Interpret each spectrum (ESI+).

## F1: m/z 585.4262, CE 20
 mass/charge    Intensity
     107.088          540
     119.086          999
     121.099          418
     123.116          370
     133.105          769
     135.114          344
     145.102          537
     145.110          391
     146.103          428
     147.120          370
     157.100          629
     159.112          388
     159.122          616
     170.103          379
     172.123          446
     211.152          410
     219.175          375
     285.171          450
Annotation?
Tentative composition C40H57O3+. Much of the strong signal is not assigned to this ion. It comes off at 187 s.

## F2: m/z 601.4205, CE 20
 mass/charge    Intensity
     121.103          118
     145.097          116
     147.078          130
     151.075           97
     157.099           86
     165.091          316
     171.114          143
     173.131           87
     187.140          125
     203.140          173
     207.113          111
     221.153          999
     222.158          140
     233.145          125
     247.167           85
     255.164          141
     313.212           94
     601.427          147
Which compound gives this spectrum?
The ion is C40H57O4+. A better scan would help confirm this. It comes off at 187 s.

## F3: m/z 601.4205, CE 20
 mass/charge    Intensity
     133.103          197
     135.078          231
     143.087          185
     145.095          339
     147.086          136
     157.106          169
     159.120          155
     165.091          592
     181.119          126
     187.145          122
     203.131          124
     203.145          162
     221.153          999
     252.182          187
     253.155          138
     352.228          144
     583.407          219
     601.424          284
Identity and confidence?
The ion is C40H57O4+. A better scan would help confirm this. Much of the strong signal is not assigned to this ion. It comes off at 188 s.

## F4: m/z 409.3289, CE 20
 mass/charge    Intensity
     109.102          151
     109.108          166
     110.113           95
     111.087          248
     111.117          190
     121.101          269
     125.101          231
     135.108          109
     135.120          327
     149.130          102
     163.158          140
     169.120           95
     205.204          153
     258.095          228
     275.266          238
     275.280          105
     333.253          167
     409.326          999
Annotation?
Small ions: 111.117 C8H15+, 109.102 C8H13+. Formula: undetermined. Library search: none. It comes off at 189 s.

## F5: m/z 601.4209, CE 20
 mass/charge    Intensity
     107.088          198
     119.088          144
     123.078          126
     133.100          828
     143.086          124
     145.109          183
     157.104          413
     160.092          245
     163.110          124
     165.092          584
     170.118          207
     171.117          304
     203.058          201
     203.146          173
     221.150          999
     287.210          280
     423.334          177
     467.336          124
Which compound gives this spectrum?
Tentative composition C35H57N2O6+. Confidence 0.68. It comes off at 189 s.
Candidates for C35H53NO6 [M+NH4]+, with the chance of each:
  COC(=O)C(CCC=C(C)C)=C1C(OC(C)=O)CC2(C)C1CC(OCCC#N)C1C3(C)CCC(O)C(C)C3CCC12C (0.09)
  COC(=O)C(CCC=C(C)C)=C1C(OC(C)=O)CC2(C)C1CC(O)C1C3(C)CCC(OCCC#N)C(C)C3CCC12C (0.06)
  something else (0.85)
Annotated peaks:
  123.078 = C3H11N2O3+
  133.100 = C10H13+
  143.086 = C11H11+
  165.092 = C10H13O2+
  170.118 = C9H16NO2+
  171.117 = C13H15+
  221.150 = C9H21N2O4+
  287.210 = C18H27N2O+

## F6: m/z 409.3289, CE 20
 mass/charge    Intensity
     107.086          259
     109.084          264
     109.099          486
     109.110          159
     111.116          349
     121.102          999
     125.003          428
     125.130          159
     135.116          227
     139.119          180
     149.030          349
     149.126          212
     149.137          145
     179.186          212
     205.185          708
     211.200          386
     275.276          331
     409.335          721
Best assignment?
Small ions: 121.102 C9H13+, 111.116 C8H15+. Formula: undetermined. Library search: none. It comes off at 190 s.

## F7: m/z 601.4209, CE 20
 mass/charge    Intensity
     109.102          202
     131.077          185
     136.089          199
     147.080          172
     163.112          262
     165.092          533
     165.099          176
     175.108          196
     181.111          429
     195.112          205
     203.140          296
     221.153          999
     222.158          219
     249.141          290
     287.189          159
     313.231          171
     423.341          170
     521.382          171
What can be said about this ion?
The ion is C40H57O4+. A better scan would help confirm this. Much of the strong signal is not assigned to this ion. It comes off at 190 s.

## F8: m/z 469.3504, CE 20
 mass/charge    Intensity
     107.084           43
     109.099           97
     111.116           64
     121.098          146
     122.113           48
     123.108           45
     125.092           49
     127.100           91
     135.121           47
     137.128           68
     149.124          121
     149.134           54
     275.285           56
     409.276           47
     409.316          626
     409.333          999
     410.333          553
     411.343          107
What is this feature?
Tentative composition C27H49O6+. Much of the strong signal is not assigned to this ion. It comes off at 191 s.

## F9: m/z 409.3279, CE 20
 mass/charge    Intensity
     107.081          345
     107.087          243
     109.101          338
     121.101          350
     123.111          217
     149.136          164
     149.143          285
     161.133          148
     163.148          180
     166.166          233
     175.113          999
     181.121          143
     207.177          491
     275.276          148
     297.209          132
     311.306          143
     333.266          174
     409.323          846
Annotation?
Small ions: 107.087 C8H11+. Formula: undetermined. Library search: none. It comes off at 191 s.

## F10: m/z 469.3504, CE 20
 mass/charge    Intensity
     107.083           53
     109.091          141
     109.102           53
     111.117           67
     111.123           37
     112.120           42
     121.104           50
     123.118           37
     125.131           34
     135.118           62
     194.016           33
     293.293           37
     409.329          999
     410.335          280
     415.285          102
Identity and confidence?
Tentative composition C27H49O6+. Confidence 0.57. It comes off at 191 s.
Annotated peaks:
  109.102 = C8H13+
  111.117 = C8H15+
  135.118 = C10H15+
  409.329 = C25H45O4+ loss of C2H4O2

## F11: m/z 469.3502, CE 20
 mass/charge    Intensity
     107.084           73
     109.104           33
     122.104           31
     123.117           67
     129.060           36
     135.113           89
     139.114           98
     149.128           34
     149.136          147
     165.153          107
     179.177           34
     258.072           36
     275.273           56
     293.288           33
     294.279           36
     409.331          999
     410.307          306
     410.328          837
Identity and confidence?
Neutral losses: C2H4O2 to 409.331. Small ions: 123.117 C9H15+. Formula: undetermined. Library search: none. It comes off at 193 s.

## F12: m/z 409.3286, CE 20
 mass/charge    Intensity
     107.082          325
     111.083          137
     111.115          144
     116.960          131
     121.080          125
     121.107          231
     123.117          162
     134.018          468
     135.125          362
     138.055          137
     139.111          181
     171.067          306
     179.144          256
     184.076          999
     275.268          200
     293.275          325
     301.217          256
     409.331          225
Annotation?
Small ions: 123.117 C9H15+, 111.115 C8H15+. Formula: undetermined. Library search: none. It comes off at 194 s.

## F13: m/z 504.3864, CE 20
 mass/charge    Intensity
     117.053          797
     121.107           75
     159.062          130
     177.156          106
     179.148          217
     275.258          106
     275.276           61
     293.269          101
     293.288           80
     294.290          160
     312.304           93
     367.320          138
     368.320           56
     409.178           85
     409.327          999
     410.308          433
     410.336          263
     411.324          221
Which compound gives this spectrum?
The ion is C27H54NO7+. A better scan would help confirm this. Confidence 0.97. It comes off at 194 s.
Annotated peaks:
  117.053 = C5H9O3+
  275.258 = C16H35O3+
  275.276 = C20H35+
  367.320 = C23H43O3+
  409.327 = C25H45O4+ loss of C2H9NO3
  410.308 = C20H44NO7+ loss of C7H10

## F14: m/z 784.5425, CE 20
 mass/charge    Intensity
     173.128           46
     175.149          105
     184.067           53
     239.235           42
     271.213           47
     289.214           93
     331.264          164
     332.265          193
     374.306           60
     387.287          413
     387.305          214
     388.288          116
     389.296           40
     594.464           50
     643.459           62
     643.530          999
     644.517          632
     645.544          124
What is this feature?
Tentatively the lipid PE 38:4;O (C43H78NO9P, [M+H]+). A better scan would help confirm this. Confidence 0.69. It comes off at 194 s.
Annotated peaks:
  175.149 = C13H19+
  239.235 = C16H31O+
  289.214 = C19H29O2+
  331.264 = C22H35O2+
  374.306 = C24H40NO2+
  387.287 = C25H39O3+
  643.530 = C41H71O5+

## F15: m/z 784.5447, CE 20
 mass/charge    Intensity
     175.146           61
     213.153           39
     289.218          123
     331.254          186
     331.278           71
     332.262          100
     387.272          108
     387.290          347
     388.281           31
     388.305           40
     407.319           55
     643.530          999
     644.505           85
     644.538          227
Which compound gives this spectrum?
C43H79NO9P+; most likely C43H78NO9P as [M+H]+. No structure assigned. Confidence 0.76. It comes off at 195 s.
Annotated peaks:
  289.218 = C19H29O2+
  387.290 = C25H39O3+
  643.530 = C41H71O5+
  644.538 = C37H75NO5P+

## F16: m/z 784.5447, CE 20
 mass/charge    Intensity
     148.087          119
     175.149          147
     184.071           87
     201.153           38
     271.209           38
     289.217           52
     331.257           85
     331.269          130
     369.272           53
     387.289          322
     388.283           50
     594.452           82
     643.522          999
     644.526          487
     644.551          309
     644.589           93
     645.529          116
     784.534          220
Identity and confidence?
Tentative composition C43H79NO9P+. Confidence 0.82. It comes off at 195 s.
Annotated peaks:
  175.149 = C13H19+
  184.071 = C5H15NO4P+
  289.217 = C19H29O2+
  387.289 = C25H39O3+
  388.283 = C24H38NO3+
  643.522 = C41H72O3P+

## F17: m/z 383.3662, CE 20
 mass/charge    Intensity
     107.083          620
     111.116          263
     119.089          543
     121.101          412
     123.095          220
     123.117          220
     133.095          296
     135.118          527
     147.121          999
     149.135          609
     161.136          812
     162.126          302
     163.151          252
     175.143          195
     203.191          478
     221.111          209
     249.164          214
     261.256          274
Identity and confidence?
Tentative composition C28H47+. Much of the strong signal is not assigned to this ion. It comes off at 196 s.

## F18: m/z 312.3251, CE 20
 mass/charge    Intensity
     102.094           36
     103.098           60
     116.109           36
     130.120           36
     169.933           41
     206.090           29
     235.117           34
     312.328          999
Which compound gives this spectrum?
Tentative composition C20H42NO+. A better scan would help confirm this. It comes off at 197 s.

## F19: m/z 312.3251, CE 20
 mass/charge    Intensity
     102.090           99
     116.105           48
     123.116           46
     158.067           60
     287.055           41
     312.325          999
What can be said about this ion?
Tentative composition C20H42NO+. A better scan would help confirm this. It comes off at 198 s.

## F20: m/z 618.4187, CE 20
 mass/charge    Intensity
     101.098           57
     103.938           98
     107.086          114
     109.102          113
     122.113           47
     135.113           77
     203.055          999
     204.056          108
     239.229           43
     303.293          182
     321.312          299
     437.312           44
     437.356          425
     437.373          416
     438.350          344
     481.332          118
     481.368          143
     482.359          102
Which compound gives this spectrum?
Small ions: 109.102 C8H13+, 101.098 C6H13O+. Formula: undetermined. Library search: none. It comes off at 198 s.

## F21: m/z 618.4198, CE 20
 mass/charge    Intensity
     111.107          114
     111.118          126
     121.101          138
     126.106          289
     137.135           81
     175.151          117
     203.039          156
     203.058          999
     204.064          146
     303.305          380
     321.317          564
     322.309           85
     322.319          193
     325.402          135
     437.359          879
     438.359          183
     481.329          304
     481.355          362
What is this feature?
Small ions: 111.118 C8H15+. Formula: undetermined. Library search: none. It comes off at 198 s.

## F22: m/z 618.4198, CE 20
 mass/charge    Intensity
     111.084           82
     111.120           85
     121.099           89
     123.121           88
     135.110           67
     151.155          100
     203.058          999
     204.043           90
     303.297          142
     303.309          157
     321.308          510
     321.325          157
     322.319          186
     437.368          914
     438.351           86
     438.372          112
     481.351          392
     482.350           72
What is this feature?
Formula: undetermined. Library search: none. It comes off at 199 s.

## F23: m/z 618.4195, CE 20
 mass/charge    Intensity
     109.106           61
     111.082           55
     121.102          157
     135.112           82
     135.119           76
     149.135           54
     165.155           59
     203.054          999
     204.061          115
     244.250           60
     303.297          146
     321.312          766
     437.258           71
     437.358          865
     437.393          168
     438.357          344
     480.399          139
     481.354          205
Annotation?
Neutral losses: C6H12O6 to 438.357. Small ions: 135.112 C5H15N2O2+, 121.102 C9H13+, 111.082 C7H11O+. Formula: undetermined. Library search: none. It comes off at 199 s.

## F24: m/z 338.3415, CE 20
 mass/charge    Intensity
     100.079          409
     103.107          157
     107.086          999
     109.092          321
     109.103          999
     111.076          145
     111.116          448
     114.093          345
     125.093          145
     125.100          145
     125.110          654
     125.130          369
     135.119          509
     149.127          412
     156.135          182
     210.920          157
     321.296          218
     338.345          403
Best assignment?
Tentative composition C22H44NO+. Much of the strong signal is not assigned to this ion. It comes off at 200 s.

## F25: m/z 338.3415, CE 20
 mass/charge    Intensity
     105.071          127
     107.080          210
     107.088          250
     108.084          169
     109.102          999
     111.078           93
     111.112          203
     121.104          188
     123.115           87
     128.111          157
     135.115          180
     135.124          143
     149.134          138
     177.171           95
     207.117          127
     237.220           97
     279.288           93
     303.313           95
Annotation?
The ion is C22H44NO+. A better scan would help confirm this. Much of the strong signal is not assigned to this ion. It comes off at 200 s.

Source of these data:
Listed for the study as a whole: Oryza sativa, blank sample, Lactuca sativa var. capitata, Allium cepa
Instrument: Waters Xevo G2 Q-Tof
This injection: organism: Sesamum indicum; tissue: leaf, stem; growth med: soil (promix and vermiculite)
Title: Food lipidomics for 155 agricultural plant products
